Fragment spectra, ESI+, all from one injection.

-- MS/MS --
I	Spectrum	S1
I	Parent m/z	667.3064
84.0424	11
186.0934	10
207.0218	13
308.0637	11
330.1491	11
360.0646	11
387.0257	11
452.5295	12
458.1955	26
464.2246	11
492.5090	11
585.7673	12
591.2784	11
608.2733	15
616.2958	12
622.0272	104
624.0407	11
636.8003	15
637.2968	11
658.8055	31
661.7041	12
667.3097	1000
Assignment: Precursor loses CH2O to 637.2968, C8H13NO5 to 464.2246. RT = 0.8 min

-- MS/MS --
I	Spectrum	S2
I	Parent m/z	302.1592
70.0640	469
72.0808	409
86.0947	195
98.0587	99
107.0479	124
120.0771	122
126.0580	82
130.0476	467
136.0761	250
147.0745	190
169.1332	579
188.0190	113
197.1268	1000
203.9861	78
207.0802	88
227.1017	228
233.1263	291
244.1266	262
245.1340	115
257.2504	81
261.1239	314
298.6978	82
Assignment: Fragments with one fitting formula: 169.1332 C9H17N2O+, 72.0808 C4H10N+, 70.0640 C4H8N+. Possible markers: 70.0640 (proline immonium). RT = 2.2 min

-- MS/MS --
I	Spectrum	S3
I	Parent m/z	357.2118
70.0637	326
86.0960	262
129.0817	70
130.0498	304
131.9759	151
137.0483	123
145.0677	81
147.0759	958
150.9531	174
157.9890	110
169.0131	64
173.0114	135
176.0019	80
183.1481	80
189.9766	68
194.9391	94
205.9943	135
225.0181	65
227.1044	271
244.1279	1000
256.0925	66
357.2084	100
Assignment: Fragments with one fitting formula: 147.0759 C5H11N2O3+, 130.0498 C5H8NO3+, 86.0960 C5H12N+. Possible markers: 86.0960 (leucine or isoleucine immonium). RT = 0.7 min

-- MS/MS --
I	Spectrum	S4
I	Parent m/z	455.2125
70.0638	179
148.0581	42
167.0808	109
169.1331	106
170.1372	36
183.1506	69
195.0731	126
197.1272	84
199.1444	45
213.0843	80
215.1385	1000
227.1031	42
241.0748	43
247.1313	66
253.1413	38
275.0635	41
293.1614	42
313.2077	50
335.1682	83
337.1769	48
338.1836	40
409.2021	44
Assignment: Ion C20H31N4O8+, likely [M+H]+ of C20H30N4O8; structure open. This scan alone may not settle the call. Confidence 0.91. RT = 2.1 min.
Fragment ions: 167.0808 = C8H11N2O2+; 169.1331 = C9H17N2O+; 197.1272 = C10H17N2O2+; 199.1444 = C10H19N2O2+; 215.1385 = C10H19N2O3+; 241.0748 = C17H9N2+; 247.1313 = C15H19O3+; 335.1682 = C15H27O8+
Chance of each structure for C20H30N4O8 [M+H]+: CC(C)C(NC(=O)C1CCCN1C(=O)C(CCC(=O)O)NC(=O)C1CCC(=O)N1)C(=O)O (in silico) 20%; not listed 80%

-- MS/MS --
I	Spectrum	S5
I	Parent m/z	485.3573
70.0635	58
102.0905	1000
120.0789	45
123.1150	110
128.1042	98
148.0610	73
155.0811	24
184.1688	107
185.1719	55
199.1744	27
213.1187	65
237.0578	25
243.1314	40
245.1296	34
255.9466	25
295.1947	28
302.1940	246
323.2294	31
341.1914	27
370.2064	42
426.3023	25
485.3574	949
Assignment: Ion C26H49N2O6+, likely [M+H]+ of C26H48N2O6; structure open. This scan alone may not settle the call. Confidence 0.74. RT = 2.0 min.
Fragment ions: 102.0905 = C5H12NO+; 184.1688 = C11H22NO+; 302.1940 = C15H28NO5+; 485.3574 = precursor
Chance of each structure for C26H48N2O6 [M+H]+: CC1(C)CC(OC(=O)CCC(=O)OC2CC(C)(C)N(CCO)C(C)(C)C2)CC(C)(C)N1CCO 15%; CC(O)N1C(C)(C)CC(OC(=O)CCC(=O)OC2CC(C)(C)N(C(C)O)C(C)(C)C2)CC1(C)C 11%; CCON1C(C)(C)CC(OC(=O)CCC(=O)OC2CC(C)(C)N(OCC)C(C)(C)C2)CC1(C)C 6%; not listed 68%

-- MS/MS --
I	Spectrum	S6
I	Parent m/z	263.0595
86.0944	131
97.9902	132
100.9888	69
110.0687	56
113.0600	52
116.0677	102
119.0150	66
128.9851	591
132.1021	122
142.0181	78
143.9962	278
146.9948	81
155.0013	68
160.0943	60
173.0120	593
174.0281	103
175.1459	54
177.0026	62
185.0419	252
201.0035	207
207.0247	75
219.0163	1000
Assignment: Fragments with one fitting formula: 113.0600 C6H9O2+. RT = 0.7 min

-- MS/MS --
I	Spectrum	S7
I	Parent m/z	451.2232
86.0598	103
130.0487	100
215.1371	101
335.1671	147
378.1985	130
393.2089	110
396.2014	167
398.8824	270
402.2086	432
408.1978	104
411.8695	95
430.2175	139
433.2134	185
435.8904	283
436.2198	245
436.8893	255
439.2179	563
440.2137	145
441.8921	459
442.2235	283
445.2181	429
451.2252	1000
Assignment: Precursor loses H2O to 433.2134. Fragments with one fitting formula: 130.0487 C5H8NO3+, 86.0598 C4H8NO+. RT = 0.8 min

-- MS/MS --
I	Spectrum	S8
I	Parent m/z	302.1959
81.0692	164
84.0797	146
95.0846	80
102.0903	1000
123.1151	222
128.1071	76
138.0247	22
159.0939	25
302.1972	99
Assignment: Tentatively CC1(C)CC(OC(=O)CCC(=O)O)CC(C)(C)N1CCO (C15H27NO5, [M+H]+). Confidence 0.64. RT = 0.9 min.
Fragment ions: 81.0692 = C6H9+; 84.0797 = C5H10N+; 95.0846 = C7H11+; 102.0903 = C5H12NO+; 128.1071 = C7H14NO+; 302.1972 = precursor
Chance of each structure for C15H27NO5 [M+H]+: CC1(C)CC(OC(=O)CCC(=O)O)CC(C)(C)N1CCO 64%; CC1(C)CC(O)CC(C)(C)N1CCOC(=O)CCC(=O)O 5%; CCON1C(C)(C)CC(OC(=O)CCC(=O)O)CC1(C)C 4%; CC(O)N1C(C)(C)CC(OC(=O)CCC(=O)O)CC1(C)C 3%; not listed 24%

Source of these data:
Species: Pseudomonas aeruginosa
Mass spectrometer: impact
Medium: SCFM1
Time: 72 h
Strain: PAO1
Data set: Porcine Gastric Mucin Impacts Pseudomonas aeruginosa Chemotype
Keywords: mucin, porcine gastric mucin, artificial sputum medium, ASM
MassIVE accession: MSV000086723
